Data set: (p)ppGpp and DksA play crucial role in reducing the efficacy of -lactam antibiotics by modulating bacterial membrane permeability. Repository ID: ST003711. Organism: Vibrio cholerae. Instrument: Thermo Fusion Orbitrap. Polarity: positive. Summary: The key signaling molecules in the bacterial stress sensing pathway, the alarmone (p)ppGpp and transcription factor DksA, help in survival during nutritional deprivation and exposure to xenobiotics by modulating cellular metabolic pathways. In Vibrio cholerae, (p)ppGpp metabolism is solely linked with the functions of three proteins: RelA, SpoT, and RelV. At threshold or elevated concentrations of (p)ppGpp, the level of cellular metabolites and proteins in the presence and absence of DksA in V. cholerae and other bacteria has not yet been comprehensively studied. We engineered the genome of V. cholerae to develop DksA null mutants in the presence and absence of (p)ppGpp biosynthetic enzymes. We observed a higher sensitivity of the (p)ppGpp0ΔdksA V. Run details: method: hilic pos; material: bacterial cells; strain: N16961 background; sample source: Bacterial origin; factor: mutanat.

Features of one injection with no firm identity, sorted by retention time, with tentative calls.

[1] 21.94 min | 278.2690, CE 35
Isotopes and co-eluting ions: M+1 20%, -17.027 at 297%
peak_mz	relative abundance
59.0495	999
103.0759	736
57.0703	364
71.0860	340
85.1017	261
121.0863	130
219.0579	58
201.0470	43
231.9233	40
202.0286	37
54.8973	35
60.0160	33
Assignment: [M+NH4]+ of C15H32O3; a weak lead is 1-[2-(2-methoxyethoxy)ethoxy]decane, CCCCCCCCCCOCCOCCOC or something close to it. Class: Organooxygen compounds.
Structure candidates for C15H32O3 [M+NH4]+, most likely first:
  1-[2-(2-methoxyethoxy)ethoxy]decane, CCCCCCCCCCOCCOCCOC, p=0.52
  2-(1-decoxypropan-2-yloxy)ethanol, CCCCCCCCCCOCC(C)OCCO, p=0.04
  other, p=0.44
Peak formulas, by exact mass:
  121.0863 C5H13O3+
  103.0759 C5H11O2+
  85.1017 C6H13+
  71.0860 C5H11+
  59.0495 C3H7O+
  57.0703 C4H9+

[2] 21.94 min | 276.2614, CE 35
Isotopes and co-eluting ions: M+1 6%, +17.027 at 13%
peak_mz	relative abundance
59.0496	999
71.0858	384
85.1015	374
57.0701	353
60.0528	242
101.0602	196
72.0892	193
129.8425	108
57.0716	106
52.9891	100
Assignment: C16H35O3+; most likely C16H34O3 as [M+H]+. No structure assigned. The selected precursor is its M+1 isotope peak.

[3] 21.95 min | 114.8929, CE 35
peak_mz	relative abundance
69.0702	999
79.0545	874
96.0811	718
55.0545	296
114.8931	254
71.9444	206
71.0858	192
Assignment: Unassigned.

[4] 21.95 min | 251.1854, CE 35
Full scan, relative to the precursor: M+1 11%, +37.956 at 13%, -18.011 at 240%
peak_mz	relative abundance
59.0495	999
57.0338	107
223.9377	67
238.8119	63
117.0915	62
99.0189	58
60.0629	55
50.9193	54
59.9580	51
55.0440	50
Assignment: [M+H]+ of C12H26O5; a weak lead is Tetrapropylene glycol, CC(O)COC(C)COC(C)COC(C)CO or something close to it.
Structure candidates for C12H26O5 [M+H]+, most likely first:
  Tetrapropylene glycol, CC(O)COC(C)COC(C)COC(C)CO, p=0.32
  CC(O)COCC(C)OC(C)COCC(C)O, p=0.07
  1-[2-[2-(2-hydroxypropoxy)propoxy]propoxy]propan-2-ol, CC(O)COCC(C)OCC(C)OCC(C)O, p=0.06
  3-[3-[3-(3-hydroxypropoxy)propoxy]propoxy]propan-1-ol, OCCCOCCCOCCCOCCCO, p=0.04
  other, p=0.51
Peak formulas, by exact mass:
  117.0915 C6H13O2+
  59.0495 C3H7O+
  57.0338 C3H5O+

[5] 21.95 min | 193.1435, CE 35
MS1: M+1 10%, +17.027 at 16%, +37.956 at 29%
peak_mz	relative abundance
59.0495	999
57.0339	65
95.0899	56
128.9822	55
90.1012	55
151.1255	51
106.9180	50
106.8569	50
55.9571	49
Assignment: Tentative composition C9H21O4+.
Structure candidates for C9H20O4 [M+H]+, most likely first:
  2-[2-(2-hydroxypropoxy)propoxy]propan-1-ol, CC(O)COC(C)COC(C)CO, p=0.20
  CC(CO)OCCCOCCCO (in silico), p=0.04
  other, p=0.76
Peak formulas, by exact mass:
  59.0495 C3H7O+
  57.0339 C3H5O+

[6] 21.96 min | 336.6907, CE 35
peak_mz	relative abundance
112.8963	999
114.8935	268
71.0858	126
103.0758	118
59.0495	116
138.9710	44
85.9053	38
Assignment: Likely inorganic or metal-containing ion.

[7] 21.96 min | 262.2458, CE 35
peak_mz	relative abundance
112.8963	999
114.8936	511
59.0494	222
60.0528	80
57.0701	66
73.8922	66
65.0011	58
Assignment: Ion formula C15H33O3+; adduct and structure open. The selected precursor is its M+1 isotope peak. The spectrum may be mixed.

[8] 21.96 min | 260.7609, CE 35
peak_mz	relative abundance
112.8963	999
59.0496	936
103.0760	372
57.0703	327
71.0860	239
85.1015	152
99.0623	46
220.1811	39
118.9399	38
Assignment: Unassigned. The spectrum may be mixed.

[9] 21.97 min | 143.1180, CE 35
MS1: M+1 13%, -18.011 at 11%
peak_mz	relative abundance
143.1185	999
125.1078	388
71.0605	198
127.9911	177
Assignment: C7H15N2O+; most likely C7H14N2O as [M+H]+. No structure assigned.
Structure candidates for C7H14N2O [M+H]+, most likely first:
  CCC(O)CN(C#N)CC (in silico), p=0.07
  OC12CNCC(CNC1)C2 (in silico), p=0.03
  2-(4,5-dihydro-1H-imidazol-2-yl)butan-2-ol, CCC(C)(O)C1=NCCN1, p=0.03
  other, p=0.87
Peak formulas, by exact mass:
  143.1185 C7H15N2O+ precursor
  125.1078 C7H13N2+ loss of H2O
  71.0605 C3H7N2+ loss of C4H8O

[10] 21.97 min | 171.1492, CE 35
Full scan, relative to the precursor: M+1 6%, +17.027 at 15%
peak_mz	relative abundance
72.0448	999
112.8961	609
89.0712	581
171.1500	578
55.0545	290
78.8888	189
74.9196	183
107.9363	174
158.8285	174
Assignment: Tentatively 3-Cyclohexyl-1,1-dimethylurea, CN(C)C(=O)NC1CCCCC1 (C9H18N2O, [M+H]+). A better scan would help confirm this.
Structure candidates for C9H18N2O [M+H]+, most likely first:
  3-Cyclohexyl-1,1-dimethylurea, CN(C)C(=O)NC1CCCCC1, p=0.51
  other, p=0.49
Peak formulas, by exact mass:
  171.1500 C9H19N2O+ precursor
  89.0712 C3H9N2O+ loss of C6H10
  72.0448 C3H6NO+ loss of C6H13N
  55.0545 C4H7+

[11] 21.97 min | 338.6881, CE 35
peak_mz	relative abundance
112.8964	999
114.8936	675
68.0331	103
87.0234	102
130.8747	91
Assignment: Likely inorganic or metal-containing ion.

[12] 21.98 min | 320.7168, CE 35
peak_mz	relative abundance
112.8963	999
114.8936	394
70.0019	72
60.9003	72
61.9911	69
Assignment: Likely inorganic or metal-containing ion.

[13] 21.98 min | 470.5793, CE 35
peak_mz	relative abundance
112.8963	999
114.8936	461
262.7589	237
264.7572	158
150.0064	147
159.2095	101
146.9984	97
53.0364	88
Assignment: Likely inorganic or metal-containing ion.

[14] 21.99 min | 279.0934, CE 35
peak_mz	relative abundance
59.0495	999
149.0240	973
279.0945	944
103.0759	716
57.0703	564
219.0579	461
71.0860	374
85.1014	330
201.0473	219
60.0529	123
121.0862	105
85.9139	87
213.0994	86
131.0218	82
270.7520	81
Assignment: Tentative composition C18H16OP+. The spectrum may be mixed.

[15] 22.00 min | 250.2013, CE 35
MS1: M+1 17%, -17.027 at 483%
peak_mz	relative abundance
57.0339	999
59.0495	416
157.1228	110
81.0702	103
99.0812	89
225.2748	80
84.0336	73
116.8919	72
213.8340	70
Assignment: Tentative composition C12H28NO4+.
Structure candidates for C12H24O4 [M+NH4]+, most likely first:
  C=CCOCC(C)OCC(C)OCC(C)O, p=0.31
  2-[2-(2-prop-2-enoxypropoxy)propoxy]propan-1-ol, C=CCOC(C)COC(C)COC(C)CO, p=0.05
  other, p=0.64
Peak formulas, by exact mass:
  157.1228 C9H17O2+ loss of C3H11NO2
  99.0812 C6H11O+
  81.0702 C6H9+
  59.0495 C3H7O+
  57.0339 C3H5O+

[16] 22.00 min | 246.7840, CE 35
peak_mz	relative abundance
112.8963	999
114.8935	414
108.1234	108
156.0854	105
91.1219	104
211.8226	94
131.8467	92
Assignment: Likely inorganic or metal-containing ion. A better scan would help confirm this.

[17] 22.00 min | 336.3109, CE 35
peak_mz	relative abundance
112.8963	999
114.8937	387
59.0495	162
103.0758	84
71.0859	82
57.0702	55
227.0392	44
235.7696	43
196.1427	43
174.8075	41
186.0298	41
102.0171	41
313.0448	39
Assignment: Unknown. The spectrum may be mixed.

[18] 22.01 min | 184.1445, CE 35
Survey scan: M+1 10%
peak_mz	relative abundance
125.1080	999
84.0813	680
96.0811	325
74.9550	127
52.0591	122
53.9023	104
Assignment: Tentative composition C9H18N3O+.
Peak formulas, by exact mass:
  125.1080 C7H13N2+ loss of C2H5NO
  96.0811 C6H10N+ loss of C3H8N2O
  84.0813 C5H10N+

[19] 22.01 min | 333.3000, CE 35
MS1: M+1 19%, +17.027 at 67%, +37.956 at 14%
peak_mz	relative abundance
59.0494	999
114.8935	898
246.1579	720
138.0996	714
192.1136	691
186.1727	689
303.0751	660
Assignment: Tentative composition C19H41O4+. A better scan would help confirm this. Much of the strong signal is not assigned to this ion.

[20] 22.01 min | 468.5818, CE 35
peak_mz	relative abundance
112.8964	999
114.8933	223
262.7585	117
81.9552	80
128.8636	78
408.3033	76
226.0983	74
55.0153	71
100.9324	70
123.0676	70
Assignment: Likely inorganic or metal-containing ion.

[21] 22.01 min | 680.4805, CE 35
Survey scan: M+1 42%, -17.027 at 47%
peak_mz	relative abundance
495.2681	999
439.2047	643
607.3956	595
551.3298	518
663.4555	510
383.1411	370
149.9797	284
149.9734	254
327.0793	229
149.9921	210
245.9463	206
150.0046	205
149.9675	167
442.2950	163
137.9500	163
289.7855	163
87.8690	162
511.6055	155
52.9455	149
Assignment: Tentatively Tris(2,4-di-tert-butylphenyl)phosphate, CC(C)(C)c1ccc(OP(=O)(Oc2ccc(C(C)(C)C)cc2C(C)(C)C)Oc2ccc(C(C)(C)C)cc2C(C)(C)C)c(C(C)(C)C)c1 (C42H63O4P, [M+NH4]+).
Structure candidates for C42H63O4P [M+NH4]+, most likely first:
  Tris(2,4-di-tert-butylphenyl)phosphate, CC(C)(C)c1ccc(OP(=O)(Oc2ccc(C(C)(C)C)cc2C(C)(C)C)Oc2ccc(C(C)(C)C)cc2C(C)(C)C)c(C(C)(C)C)c1, p=0.56
  other, p=0.44
Peak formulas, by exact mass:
  663.4555 C42H64O4P+ loss of NH3
  607.3956 C38H56O4P+ loss of C4H11N
  551.3298 C34H48O4P+
  495.2681 C30H40O4P+
  439.2047 C26H32O4P+
  383.1411 C22H24O4P+
  327.0793 C18H16O4P+

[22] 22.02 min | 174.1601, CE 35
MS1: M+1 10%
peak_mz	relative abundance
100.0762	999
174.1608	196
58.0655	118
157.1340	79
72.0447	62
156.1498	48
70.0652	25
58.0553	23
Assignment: Tentatively N-[3-(3-aminopropylamino)propyl]acetamide, CC(=O)NCCCNCCCN (C8H19N3O, [M+H]+). Class: Carboxylic acids and derivatives.
Structure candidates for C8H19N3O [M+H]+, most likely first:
  N-[3-(3-aminopropylamino)propyl]acetamide, CC(=O)NCCCNCCCN, p=0.52
  other, p=0.48
Peak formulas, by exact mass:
  174.1608 C8H20N3O+ precursor
  157.1340 C8H17N2O+ loss of NH3
  156.1498 C8H18N3+ loss of H2O
  100.0762 C5H10NO+ loss of C3H10N2
  72.0447 C3H6NO+
  58.0655 C3H8N+
